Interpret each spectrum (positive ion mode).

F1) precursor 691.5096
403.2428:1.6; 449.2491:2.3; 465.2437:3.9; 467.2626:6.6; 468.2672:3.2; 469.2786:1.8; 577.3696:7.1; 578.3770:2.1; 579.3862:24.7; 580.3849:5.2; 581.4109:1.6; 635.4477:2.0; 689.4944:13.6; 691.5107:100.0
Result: Tentative formulas, best first: C36H71N2O10+ (74% of fragment height). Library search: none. Retention time: 594 s.

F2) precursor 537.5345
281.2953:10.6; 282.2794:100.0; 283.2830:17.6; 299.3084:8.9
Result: [M+H]+ of C34H68N2O2; a weak lead is N-[2-(hexadecanoylamino)ethyl]hexadecanamide, CCCCCCCCCCCCCCCC(=O)NCCNC(=O)CCCCCCCCCCCCCCC or something close to it. Likely class: Fatty Acyls. Retention time: 626 s.
Structure candidates for C34H68N2O2 [M+H]+, most likely first: N-[2-(hexadecanoylamino)ethyl]hexadecanamide, CCCCCCCCCCCCCCCC(=O)NCCNC(=O)CCCCCCCCCCCCCCC, p=68%; not listed, p=32%
Assigned peaks: 282.2794: C18H36NO+; 281.2953: C18H37N2+

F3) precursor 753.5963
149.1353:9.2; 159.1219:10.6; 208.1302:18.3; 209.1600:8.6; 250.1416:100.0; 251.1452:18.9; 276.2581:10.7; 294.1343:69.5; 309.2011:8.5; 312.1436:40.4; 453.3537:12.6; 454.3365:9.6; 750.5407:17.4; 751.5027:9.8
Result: A weak lead: HexCer 37:4;O2, C43H77NO8, [M+NH4]+. A better scan would help confirm this. Retention time: 560 s.
Assigned peaks: 454.3365: C22H48NO8+; 453.3537: C22H49N2O7+; 312.1436: C15H22NO6+; 309.2011: C13H29N2O6+; 294.1343: C15H20NO5+

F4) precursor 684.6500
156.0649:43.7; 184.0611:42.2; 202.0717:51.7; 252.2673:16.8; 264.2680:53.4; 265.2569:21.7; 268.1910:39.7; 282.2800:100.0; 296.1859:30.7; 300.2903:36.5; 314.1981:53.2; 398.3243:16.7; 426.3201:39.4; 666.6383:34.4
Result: Ion C42H86NO5+, likely [M+H]+ of C42H85NO5; structure open. Retention time: 558 s.
Assigned peaks: 666.6383: C42H84NO4+ (loss of H2O); 300.2903: C18H38NO2+; 282.2800: C18H36NO+; 268.1910: C15H26NO3+; 264.2680: C18H34N+; 252.2673: C17H34N+; 156.0649: C7H10NO3+

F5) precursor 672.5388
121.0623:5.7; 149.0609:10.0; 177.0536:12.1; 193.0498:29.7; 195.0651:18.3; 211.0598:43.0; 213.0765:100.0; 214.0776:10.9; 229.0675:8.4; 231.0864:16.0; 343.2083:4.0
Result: Ion formula probably C38H74NO8+. A better scan would help confirm this. Retention time: 561 s.
Assigned peaks: 231.0864: C10H15O6+; 213.0765: C10H13O5+; 211.0598: C10H11O5+; 195.0651: C10H11O4+; 193.0498: C10H9O4+; 177.0536: C10H9O3+

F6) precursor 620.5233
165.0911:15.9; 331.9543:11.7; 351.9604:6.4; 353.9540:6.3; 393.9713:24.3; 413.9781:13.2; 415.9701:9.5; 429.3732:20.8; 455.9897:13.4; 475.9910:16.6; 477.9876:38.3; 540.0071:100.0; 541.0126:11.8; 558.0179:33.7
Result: Ion formula probably C38H70NO5+. Some main peaks are unassigned, so the spectrum may be mixed. Retention time: 537 s.

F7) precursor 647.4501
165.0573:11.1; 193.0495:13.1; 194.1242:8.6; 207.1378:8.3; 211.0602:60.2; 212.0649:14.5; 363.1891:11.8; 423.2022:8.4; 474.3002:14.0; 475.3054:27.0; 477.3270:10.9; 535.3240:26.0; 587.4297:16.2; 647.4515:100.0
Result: Ion C36H64NaO8+, likely [M+Na]+ of C36H64O8; structure open. A better scan would help confirm this. Retention time: 563 s.
Assigned peaks: 647.4515: C36H64NaO8+ (precursor); 535.3240: C28H48NaO8+ (loss of C8H16); 211.0602: C10H11O5+; 207.1378: C13H19O2+; 193.0495: C10H9O4+

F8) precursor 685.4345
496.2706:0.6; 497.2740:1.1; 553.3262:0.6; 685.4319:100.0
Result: Ion formula probably C42H63NaO4P+. This ion alone may not settle the call. Retention time: 615 s.

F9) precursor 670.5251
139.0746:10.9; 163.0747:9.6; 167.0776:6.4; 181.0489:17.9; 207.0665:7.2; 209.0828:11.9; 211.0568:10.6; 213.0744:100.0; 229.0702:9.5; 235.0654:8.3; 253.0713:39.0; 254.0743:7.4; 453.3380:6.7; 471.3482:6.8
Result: Ion formula probably C38H72NO8+. A better scan would help confirm this. Retention time: 557 s.
Structure candidates for C38H68O8 [M+NH4]+, most likely first: CCCCCCCCCCCCC(O)C1CCC(C(O)CCC2CC(CCCCCC(O)CC3=CC(C)OC3=O)OC(C)(C)O2)O1, p=10%; CCCCCCCCCCCCC(O)C1CCC(C(O)CCCC2OC(C)(C)OC2CCCCCC(O)CC2=CC(C)OC2=O)O1, p=9%; CCCCCCCCCCCCCCC(O)C1CC(O)C(C2CCC(CCCCCC(O)CC3=CC(C)OC3=O)OC(C)(C)O2)O1, p=3%; CCCCCCCCCCCCC1OC(C)(C)OC1CCC(O)C1CCC(CC(O)CCCCCC(O)CC2=CC(C)OC2=O)O1, p=3%; CCCCCCCCCCCCC(O)C1CCC(C(O)CCC(O)C2CCC(CCCCCCC(O)CC3=CC(C)OC3=O)O2)O1, p=3%; not listed, p=72%
Assigned peaks: 253.0713: C12H13O6+; 229.0702: C10H13O6+; 213.0744: C10H13O5+; 209.0828: C14H11NO+•; 181.0489: C9H9O4+; 163.0747: C10H11O2+; 139.0746: C8H11O2+

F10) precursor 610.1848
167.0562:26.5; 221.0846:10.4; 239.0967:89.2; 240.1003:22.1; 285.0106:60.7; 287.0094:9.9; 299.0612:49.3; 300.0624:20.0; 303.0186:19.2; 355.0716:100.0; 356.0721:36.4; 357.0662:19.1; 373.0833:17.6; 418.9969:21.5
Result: Reads as siloxane background ion. Retention time: 604 s.

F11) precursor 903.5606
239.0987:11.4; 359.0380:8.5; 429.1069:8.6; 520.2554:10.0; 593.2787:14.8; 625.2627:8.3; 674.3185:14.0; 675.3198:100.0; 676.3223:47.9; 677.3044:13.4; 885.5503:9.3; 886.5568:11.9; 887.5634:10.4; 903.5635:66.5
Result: Ion C55H75N4O7+, likely [M+H]+ of C55H74N4O7; structure open. A better scan would help confirm this. Retention time: 618 s.
Assigned peaks: 886.5568: C55H74N4O6+•; 885.5503: C55H73N4O6+ (loss of H2O); 675.3198: C40H43N4O6+; 674.3185: C41H44N3O6+; 625.2627: C35H37N4O7+; 593.2787: C37H39NO6+•; 429.1069: C24H17N2O6+; 239.0987: C6H15N4O6+

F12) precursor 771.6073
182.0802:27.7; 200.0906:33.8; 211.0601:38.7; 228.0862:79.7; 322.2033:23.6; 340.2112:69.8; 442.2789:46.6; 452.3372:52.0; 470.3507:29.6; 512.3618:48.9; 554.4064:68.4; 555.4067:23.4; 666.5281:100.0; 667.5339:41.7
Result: Ion C43H83N2O9+, likely [M+NH4]+ of C43H79NO9; structure open. Retention time: 553 s.
Assigned peaks: 666.5281: C39H72NO7+ (loss of C4H11NO2); 554.4064: C31H56NO7+; 452.3372: C26H46NO5+; 442.2789: C23H40NO7+; 340.2112: C18H30NO5+; 322.2033: C21H26N2O+•; 228.0862: C10H14NO5+; 211.0601: C10H11O5+; 200.0906: C9H14NO4+; 182.0802: C9H12NO3+

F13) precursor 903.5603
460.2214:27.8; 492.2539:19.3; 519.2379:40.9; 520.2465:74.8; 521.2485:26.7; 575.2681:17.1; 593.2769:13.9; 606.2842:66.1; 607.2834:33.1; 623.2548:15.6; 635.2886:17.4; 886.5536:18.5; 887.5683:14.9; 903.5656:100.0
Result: Ion C55H75N4O7+, likely [M+H]+ of C55H74N4O7; structure open. A better scan would help confirm this. Retention time: 641 s.
Assigned peaks: 903.5656: C55H75N4O7+ (precursor); 635.2886: C37H39N4O6+; 606.2842: C38H40NO6+; 593.2769: C35H37N4O5+; 575.2681: C37H37NO5+•; 520.2465: C34H34NO4+; 492.2539: C33H34NO3+; 460.2214: C27H30N3O4+

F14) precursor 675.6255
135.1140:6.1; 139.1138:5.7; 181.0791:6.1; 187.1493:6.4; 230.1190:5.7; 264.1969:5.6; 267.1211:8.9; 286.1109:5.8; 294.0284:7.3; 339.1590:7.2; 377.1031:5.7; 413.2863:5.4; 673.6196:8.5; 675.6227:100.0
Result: Ion formula probably C42H84NaO4+. This ion alone may not settle the call. Retention time: 600 s.

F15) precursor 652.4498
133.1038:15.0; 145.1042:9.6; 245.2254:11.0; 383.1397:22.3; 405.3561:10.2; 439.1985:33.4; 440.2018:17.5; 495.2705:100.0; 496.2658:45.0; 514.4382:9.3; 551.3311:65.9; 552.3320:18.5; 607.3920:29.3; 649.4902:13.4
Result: Losses from the precursor: C2H7N to 607.3920. No confident formula. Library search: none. Retention time: 575 s.

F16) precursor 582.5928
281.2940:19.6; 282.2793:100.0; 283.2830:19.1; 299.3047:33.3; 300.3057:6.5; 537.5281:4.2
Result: Likely N-[2-(hexadecanoylamino)ethyl]octadecanamide, CCCCCCCCCCCCCCCCCC(=O)NCCNC(=O)CCCCCCCCCCCCCCC or a close isomer (C36H72N2O2, [M+NH4]+). Retention time: 625 s.
Structure candidates for C36H72N2O2 [M+NH4]+, most likely first: N-[2-(hexadecanoylamino)ethyl]octadecanamide, CCCCCCCCCCCCCCCCCC(=O)NCCNC(=O)CCCCCCCCCCCCCCC, p=71%; not listed, p=29%
Assigned peaks: 299.3047: C18H39N2O+; 282.2793: C18H36NO+; 281.2940: C18H37N2+

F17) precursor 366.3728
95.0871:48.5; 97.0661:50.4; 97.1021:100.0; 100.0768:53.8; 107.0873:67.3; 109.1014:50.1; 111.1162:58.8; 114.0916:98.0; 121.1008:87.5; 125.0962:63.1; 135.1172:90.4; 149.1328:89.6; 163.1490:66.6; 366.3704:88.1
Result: Composition C24H48NO+; not identified further. Likely class: Fatty Acyls. Retention time: 535 s.
Assigned peaks: 366.3704: C24H48NO+ (precursor); 149.1328: C11H17+; 135.1172: C10H15+; 125.0962: C8H13O+; 121.1008: C9H13+; 114.0916: C6H12NO+; 111.1162: C8H15+; 109.1014: C8H13+

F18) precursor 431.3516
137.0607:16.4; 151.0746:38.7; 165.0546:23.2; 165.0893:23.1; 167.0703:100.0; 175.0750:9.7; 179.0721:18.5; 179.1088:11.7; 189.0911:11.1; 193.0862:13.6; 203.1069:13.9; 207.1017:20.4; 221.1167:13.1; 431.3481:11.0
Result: Ion C28H47O3+, likely [M+H]+ of C28H46O3; structure open. Retention time: 551 s.
Structure candidates for C28H46O3 [M+H]+, most likely first: CC1=C(C)C2=C(CCC(C)(CCCC(C)CCCC(C)CCCC(C)C)O2)C(=O)C1=O, p=11%; CC(=CCC1=C(O)C(C)=C(C)C(=O)C1=O)CCCC(C)CCCC(C)CCCC(C)C, p=6%; Cc1c(O)cc2c(c1C)OC(C)(CCCC(C)CCCC(C)CCCC(C)C)CC2=O, p=5%; Cc1c(O)cc2c(c1C=O)OC(C)(CCCC(C)CCCC(C)CCCC(C)C)CC2, p=3%; not listed, p=75%
Assigned peaks: 431.3481: C28H47O3+ (precursor); 221.1167: C13H17O3+; 207.1017: C12H15O3+; 203.1069: C13H15O2+; 193.0862: C11H13O3+; 189.0911: C12H13O2+; 175.0750: C11H11O2+; 167.0703: C9H11O3+; 165.0546: C9H9O3+; 151.0746: C9H11O2+

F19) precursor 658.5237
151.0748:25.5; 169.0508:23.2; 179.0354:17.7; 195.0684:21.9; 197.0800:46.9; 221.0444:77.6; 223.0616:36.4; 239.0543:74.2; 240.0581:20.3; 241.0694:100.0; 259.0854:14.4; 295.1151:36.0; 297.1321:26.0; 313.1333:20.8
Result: Ion formula probably C37H72NO8+. Retention time: 552 s.
Assigned peaks: 297.1321: C15H21O6+; 241.0694: C11H13O6+; 239.0543: C11H11O6+; 221.0444: C11H9O5+; 197.0800: C10H13O4+; 195.0684: C13H9NO+•; 151.0748: C9H11O2+

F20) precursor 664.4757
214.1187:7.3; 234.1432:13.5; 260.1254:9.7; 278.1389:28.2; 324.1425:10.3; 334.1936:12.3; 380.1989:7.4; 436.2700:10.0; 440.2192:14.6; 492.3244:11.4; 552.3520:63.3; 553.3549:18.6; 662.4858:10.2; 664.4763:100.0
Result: No confident formula. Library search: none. Retention time: 544 s.

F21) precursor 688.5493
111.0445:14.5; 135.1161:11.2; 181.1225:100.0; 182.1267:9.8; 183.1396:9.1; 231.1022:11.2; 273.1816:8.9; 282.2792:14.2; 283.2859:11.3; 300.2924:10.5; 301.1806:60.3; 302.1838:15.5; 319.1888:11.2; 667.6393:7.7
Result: Ion formula probably C42H74NO6+. A better scan would help confirm this. Retention time: 554 s.
Assigned peaks: 319.1888: C19H27O4+; 301.1806: C19H25O3+; 282.2792: C18H36NO+; 231.1022: C14H15O3+; 181.1225: C11H17O2+; 135.1161: C10H15+; 111.0445: C6H7O2+

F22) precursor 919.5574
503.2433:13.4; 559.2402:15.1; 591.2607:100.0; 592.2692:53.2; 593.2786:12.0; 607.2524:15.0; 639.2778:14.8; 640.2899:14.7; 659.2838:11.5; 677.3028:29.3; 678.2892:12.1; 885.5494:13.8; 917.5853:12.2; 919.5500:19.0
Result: Ion formula probably C55H75N4O8+. This ion alone may not settle the call. Retention time: 639 s.
Assigned peaks: 919.5500: C55H75N4O8+ (precursor); 678.2892: C40H42N2O8+•; 659.2838: C41H41NO7+•; 640.2899: C38H42NO8+; 639.2778: C36H39N4O7+; 607.2524: C35H35N4O6+; 593.2786: C37H39NO6+•; 592.2692: C37H38NO6+; 591.2607: C35H35N4O5+; 559.2402: C32H35N2O7+

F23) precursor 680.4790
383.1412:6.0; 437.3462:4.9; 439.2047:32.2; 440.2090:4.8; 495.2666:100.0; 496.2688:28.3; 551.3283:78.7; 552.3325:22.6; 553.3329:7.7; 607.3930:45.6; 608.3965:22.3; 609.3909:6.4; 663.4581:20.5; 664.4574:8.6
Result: Likely Tris(2,4-di-tert-butylphenyl)phosphate, CC(C)(C)c1ccc(OP(=O)(Oc2ccc(C(C)(C)C)cc2C(C)(C)C)Oc2ccc(C(C)(C)C)cc2C(C)(C)C)c(C(C)(C)C)c1 (C42H63O4P, [M+NH4]+). Likely class: Organic phosphoric acids and derivatives. Retention time: 616 s.
Structure candidates for C42H63O4P [M+NH4]+, most likely first: Tris(2,4-di-tert-butylphenyl)phosphate, CC(C)(C)c1ccc(OP(=O)(Oc2ccc(C(C)(C)C)cc2C(C)(C)C)Oc2ccc(C(C)(C)C)cc2C(C)(C)C)c(C(C)(C)C)c1, p=84%; not listed, p=16%
Assigned peaks: 607.3930: C38H56O4P+ (loss of C4H11N); 551.3283: C34H48O4P+ (loss of C8H19N); 495.2666: C30H40O4P+ (loss of C12H27N); 439.2047: C26H32O4P+; 383.1412: C22H24O4P+

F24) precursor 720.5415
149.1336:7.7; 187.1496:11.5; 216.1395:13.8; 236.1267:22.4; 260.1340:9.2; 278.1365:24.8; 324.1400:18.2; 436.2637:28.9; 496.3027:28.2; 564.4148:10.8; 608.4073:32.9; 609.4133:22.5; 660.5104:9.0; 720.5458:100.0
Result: No confident formula. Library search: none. Retention time: 586 s.

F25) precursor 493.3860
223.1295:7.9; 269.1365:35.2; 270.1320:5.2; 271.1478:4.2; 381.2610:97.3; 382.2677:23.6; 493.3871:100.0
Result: Ion C28H54NaO5+, likely [M+Na]+ of C28H54O5; structure open. Retention time: 568 s.
Structure candidates for C28H54O5 [M+Na]+, most likely first: 2-ethylhexyl 6-[6-(2-ethylhexoxy)-6-oxohexoxy]hexanoate, CCCCC(CC)COC(=O)CCCCCOCCCCCC(=O)OCC(CC)CCCC, p=21%; CCCCC(CC)COC(=O)CC(OCC(CC)CCCC)C(=O)OCC(CC)CCCC (in silico), p=3%; not listed, p=76%
Assigned peaks: 493.3871: C28H54NaO5+ (precursor); 381.2610: C20H38NaO5+ (loss of C8H16); 269.1365: C12H22NaO5+; 223.1295: C11H20NaO3+

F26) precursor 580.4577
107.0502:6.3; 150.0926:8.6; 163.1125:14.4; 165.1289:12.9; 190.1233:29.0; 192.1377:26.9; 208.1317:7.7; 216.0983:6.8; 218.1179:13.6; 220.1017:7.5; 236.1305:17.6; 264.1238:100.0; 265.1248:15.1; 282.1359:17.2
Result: Ion formula probably C34H62NO6+. This ion alone may not settle the call. Retention time: 532 s.
Assigned peaks: 264.1238: C14H18NO4+; 218.1179: C13H16NO2+; 192.1377: C12H18NO+; 190.1233: C12H16NO+; 163.1125: C11H15O+

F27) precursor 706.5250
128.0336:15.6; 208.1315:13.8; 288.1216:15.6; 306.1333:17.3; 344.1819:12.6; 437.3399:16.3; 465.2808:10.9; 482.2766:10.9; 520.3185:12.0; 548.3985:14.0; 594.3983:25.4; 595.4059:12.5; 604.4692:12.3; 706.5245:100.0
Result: Low-mass fragments fit 128.0336 C5H6NO3+. No confident formula. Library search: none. Retention time: 579 s.

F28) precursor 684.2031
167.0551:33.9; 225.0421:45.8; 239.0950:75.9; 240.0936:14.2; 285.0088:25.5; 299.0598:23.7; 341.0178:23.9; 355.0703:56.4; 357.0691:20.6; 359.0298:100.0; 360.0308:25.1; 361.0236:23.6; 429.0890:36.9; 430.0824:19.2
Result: Reads as siloxane background ion. Retention time: 642 s.

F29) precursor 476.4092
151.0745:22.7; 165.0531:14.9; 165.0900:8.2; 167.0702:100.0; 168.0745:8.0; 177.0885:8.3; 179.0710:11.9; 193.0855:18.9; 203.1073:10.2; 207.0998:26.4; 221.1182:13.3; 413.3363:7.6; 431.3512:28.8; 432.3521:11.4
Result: Ion formula probably C30H54NO3+. A better scan would help confirm this. Retention time: 552 s.
Assigned peaks: 431.3512: C28H47O3+ (loss of C2H7N); 203.1073: C13H15O2+; 193.0855: C11H13O3+; 179.0710: C10H11O3+; 167.0702: C9H11O3+; 165.0900: C10H13O2+; 151.0745: C9H11O2+

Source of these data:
Organism: Atta texana
Mass spectrometer: maXis
This injection: setting: fungus garden layer D; method: C18 reversed phase LC, maXis Q-TOF, ESI positive; material: fungus garden; extract: dichloromethane-methanol (2:1)
Dataset: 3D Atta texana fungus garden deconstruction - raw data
